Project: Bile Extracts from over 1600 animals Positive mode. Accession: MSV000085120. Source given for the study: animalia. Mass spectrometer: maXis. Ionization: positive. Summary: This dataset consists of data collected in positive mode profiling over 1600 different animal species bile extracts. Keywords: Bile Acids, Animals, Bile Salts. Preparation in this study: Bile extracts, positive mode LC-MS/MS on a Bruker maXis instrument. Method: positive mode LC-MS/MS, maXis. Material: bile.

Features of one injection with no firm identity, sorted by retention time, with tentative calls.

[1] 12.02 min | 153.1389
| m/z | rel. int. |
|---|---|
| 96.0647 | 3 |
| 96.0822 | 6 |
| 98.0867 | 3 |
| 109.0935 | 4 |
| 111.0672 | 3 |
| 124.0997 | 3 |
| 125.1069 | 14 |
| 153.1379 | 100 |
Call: Composition C9H17N2+; not identified further. This scan alone may not settle the call.

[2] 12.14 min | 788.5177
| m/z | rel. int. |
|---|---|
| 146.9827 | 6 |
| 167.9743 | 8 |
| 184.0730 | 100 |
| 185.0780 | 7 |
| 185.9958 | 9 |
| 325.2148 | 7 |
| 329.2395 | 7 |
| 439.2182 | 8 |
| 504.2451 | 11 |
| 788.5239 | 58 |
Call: Tentative composition C43H76NNaO8P+. Class: Glycerophospholipids. This scan alone may not settle the call. Confidence 0.85.
Peak assignments: 185.9958 C6H5NO4P+ | 439.2182 C21H37NaO6P+ | 504.2451 C25H40NNaO6P+ | 788.5239 C43H76NNaO8P+ (precursor)

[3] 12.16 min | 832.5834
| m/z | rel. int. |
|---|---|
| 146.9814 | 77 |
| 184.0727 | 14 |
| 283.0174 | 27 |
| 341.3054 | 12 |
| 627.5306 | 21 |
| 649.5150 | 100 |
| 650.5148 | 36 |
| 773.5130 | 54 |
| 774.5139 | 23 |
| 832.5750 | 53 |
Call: Tentative composition C46H84NNaO8P+. This scan alone may not settle the call. Confidence 0.76.
Peak assignments: 146.9814 C2H5NaO4P+ | 341.3054 C21H41O3+ | 773.5130 C43H75NaO8P+ loss of C3H9N | 832.5750 C46H84NNaO8P+ (precursor)

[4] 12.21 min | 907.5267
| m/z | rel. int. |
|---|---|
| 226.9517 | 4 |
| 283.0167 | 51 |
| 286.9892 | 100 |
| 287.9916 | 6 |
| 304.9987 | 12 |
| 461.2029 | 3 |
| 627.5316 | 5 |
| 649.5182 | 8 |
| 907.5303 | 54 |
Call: Ion C47H81NaO13P+, likely [M+Na]+ of C47H81O13P; structure open. Confidence 0.78.
